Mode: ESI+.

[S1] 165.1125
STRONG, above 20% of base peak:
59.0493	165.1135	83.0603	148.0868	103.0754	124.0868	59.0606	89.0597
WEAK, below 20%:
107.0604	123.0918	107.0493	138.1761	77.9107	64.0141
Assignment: The ion is C7H17O4+. It comes off at 118 s.

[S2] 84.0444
STRONG, above 20% of base peak:
84.0444 [C4H6NO+ (precursor)]
WEAK, below 20%:
56.0497 [C3H6N+]	79.0680
Assignment: C4H6NO+; most likely C4H5NO as [M+H]+. No structure assigned. This scan alone may not settle the call. Estimated probability 0.84. It comes off at 119 s.

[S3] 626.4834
STRONG, above 20% of base peak:
626.4844 [C32H68NO10+ (precursor)]	344.3157 [C20H42NO3+]	520.4209 [C28H58NO7+]	256.2634 [C16H34NO+]	432.3687 [C24H50NO5+]
WEAK, below 20%:
608.4727 [C32H66NO9+]	388.3428 [C22H46NO4+]	89.0596 [C4H9O2+]	300.2895 [C18H38NO2+]	476.3935 [C26H54NO6+]	240.2688 [C16H34N+]	133.0861 [C6H13O3+]	238.2522
Assignment: Ion formula probably C32H68NO10+. Estimated probability 0.61. It comes off at 112 s.
Chance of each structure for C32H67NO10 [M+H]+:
- CCCCCCCCCCCCN(CCOCCOCCO)CCOCCOCCOCCOCCOCCOCCO (in silico), p=0.19
- not listed, p=0.81

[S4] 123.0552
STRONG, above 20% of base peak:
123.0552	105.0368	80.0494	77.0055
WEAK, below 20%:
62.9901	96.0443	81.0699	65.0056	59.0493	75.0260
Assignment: The ion is C6H7N2O+. This scan alone may not settle the call. It comes off at 120 s.

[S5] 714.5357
STRONG, above 20% of base peak:
714.5368 [C36H76NO12+ (precursor)]	432.3682 [C24H50NO5+]	520.4206 [C28H58NO7+]	388.3419 [C22H46NO4+]	476.3947 [C26H54NO6+]	564.4468 [C30H62NO8+]	344.3155 [C20H42NO3+]
WEAK, below 20%:
608.4731 [C32H66NO9+]	89.0597 [C4H9O2+]	240.2688 [C16H34N+]	300.2898 [C18H38NO2+]	432.4018	303.2152	573.4879	564.4930	238.2531 [C16H32N+]	133.0860 [C6H13O3+]	256.2640	490.9345	552.2903	522.2451	81.0698	438.6946
Assignment: Ion formula probably C36H76NO12+. Estimated probability 0.61. It comes off at 111 s.
Chance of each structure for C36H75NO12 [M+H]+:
- CCCCCCCCCCCCN(CCOCCOCCOCCOCCOCCO)CCOCCOCCOCCOCCOCCO (in silico), p=0.16
- not listed, p=0.84

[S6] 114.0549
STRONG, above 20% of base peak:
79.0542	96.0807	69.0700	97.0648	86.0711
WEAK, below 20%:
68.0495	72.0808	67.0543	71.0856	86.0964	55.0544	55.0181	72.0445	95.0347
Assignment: C5H8NO2+; most likely C5H7NO2 as [M+H]+. No structure assigned. It comes off at 119 s.

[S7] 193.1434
STRONG, above 20% of base peak:
59.0493 [C3H7O+]	107.9669
WEAK, below 20%:
175.0868	133.1011	57.0337 [C3H5O+]	175.1478	87.0442 [C4H7O2+]	73.9593	81.0195	65.9271
Assignment: C9H21O4+; most likely C9H20O4 as [M+H]+. No structure assigned. This scan alone may not settle the call. Estimated probability 0.74. It comes off at 121 s.
Chance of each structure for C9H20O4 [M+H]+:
- 2-[2-(2-hydroxypropoxy)propoxy]propan-1-ol, CC(O)COC(C)COC(C)CO, p=0.12
- not listed, p=0.88

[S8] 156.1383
STRONG, above 20% of base peak:
58.0653 [C3H8N+]	156.1383 [C9H18NO+ (precursor)]
WEAK, below 20%:
83.0491 [C5H7O+]	114.0914 [C6H12NO+]	67.0543 [C5H7+]	110.1040	69.0698	72.0808
Assignment: [M+H]+ of C9H17NO; a weak lead is Triacetonamine, CC1(C)CC(=O)CC(C)(C)N1 or something close to it. Estimated probability 0.67. It comes off at 114 s.
Chance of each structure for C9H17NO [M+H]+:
- Triacetonamine, CC1(C)CC(=O)CC(C)(C)N1, p=0.42
- not listed, p=0.58

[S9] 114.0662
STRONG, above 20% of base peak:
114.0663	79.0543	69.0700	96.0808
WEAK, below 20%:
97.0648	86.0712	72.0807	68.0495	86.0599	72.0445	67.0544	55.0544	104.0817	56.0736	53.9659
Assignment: The ion is C4H8N3O+. This scan alone may not settle the call. It comes off at 123 s.

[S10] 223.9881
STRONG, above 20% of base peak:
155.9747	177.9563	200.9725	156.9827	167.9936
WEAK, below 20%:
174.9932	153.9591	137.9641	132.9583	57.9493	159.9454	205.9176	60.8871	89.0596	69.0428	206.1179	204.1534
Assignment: Likely inorganic or metal-containing ion. Estimated probability 0.80. It comes off at 113 s.

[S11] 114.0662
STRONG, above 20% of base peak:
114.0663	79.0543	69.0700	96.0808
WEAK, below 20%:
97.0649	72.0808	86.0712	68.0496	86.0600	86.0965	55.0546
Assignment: Ion formula probably C4H8N3O+. The call may need more than this one scan. It comes off at 113 s.

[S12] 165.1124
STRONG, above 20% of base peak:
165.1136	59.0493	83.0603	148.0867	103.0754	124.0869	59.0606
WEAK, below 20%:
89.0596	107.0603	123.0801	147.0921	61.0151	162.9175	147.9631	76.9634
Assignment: The ion is C7H17O4+. It comes off at 109 s.

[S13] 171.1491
STRONG, above 20% of base peak:
171.1491 [C9H19N2O+ (precursor)]	73.0284	89.0710 [C3H9N2O+]	57.0701 [C4H9+]	72.0444 [C3H6NO+]	101.0597
WEAK, below 20%:
83.0855 [C6H11+]	55.0545 [C4H7+]	57.0337 [C3H5O+]	129.0912	93.0699 [C7H9+]	128.1430 [C8H18N+]	109.1012 [C8H13+]	114.9615	81.0605	101.0228
Assignment: C9H19N2O+; most likely C9H18N2O as [M+H]+. No structure assigned. Estimated probability 0.89. It comes off at 117 s.
Chance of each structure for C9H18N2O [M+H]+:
- 3-Cyclohexyl-1,1-dimethylurea, CN(C)C(=O)NC1CCCCC1, p=0.14
- not listed, p=0.86

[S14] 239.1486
STRONG, above 20% of base peak:
89.0597 [C4H9O2+]
WEAK, below 20%:
133.0859 [C6H13O3+]
Assignment: Likely pentaethylene glycol, OCCOCCOCCOCCOCCO or a close isomer (C10H22O6, [M+H]+). Estimated probability 0.80. It comes off at 109 s.
Chance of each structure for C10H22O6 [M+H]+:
- pentaethylene glycol, OCCOCCOCCOCCOCCO, p=0.44
- not listed, p=0.56

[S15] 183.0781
STRONG, above 20% of base peak:
98.9842 [H4O4P+]	113.9637	127.0155 [C2H8O4P+]	131.9743
WEAK, below 20%:
59.0606	154.1225	159.9692	141.9585	155.0466 [C4H12O4P+]	155.9747	123.0803	90.9474	72.9371	183.0765 [C6H16O4P+ (precursor)]	111.9995	178.8082	99.8669	68.9889
Assignment: Tentatively Triethyl phosphate, CCOP(=O)(OCC)OCC (C6H15O4P, [M+H]+). The call may need more than this one scan. Estimated probability 0.68. It comes off at 112 s.
Chance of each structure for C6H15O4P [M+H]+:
- Triethyl phosphate, CCOP(=O)(OCC)OCC, p=0.68
- not listed, p=0.32

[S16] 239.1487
STRONG, above 20% of base peak:
89.0597 [C4H9O2+]
WEAK, below 20%:
133.0858 [C6H13O3+]
Assignment: Likely pentaethylene glycol, OCCOCCOCCOCCOCCO or a close isomer (C10H22O6, [M+H]+). Likely class: Organooxygen compounds. Estimated probability 0.82. It comes off at 118 s.
Chance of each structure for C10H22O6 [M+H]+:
- pentaethylene glycol, OCCOCCOCCOCCOCCO, p=0.44
- not listed, p=0.56

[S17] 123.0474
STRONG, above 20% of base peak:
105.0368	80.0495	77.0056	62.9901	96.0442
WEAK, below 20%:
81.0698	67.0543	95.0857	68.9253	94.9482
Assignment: Precursor loses H2O to 105.0368, C2H6O to 77.0056. No confident formula. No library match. It comes off at 115 s.

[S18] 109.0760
STRONG, above 20% of base peak:
109.0761 [C6H9N2+ (precursor)]	67.0544 [C5H7+]
WEAK, below 20%:
81.0698	102.1386
Assignment: [M+H]+ of C6H8N2, probably 2,6-dimethylpyrazine, Cc1cncc(C)n1. Estimated probability 0.70. It comes off at 113 s.
Chance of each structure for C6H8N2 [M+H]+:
- 2,6-dimethylpyrazine, Cc1cncc(C)n1, p=0.70
- 3-diazocyclohexene, [N-]=[N+]=C1C=CCCC1, p=0.03
- not listed, p=0.27

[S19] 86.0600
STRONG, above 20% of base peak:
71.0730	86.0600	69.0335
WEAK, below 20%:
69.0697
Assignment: Ion formula probably C4H8NO+. It comes off at 111 s.

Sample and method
Source: Komagataella phaffii
Acquired on: Q Exactive HF
Method: HILIC BEH Amide, positive mode, Q Exactive HF, ddMS2
Data set: Komagataella phaffii metabolites BEH Amide 10mM HCOONH4 17min
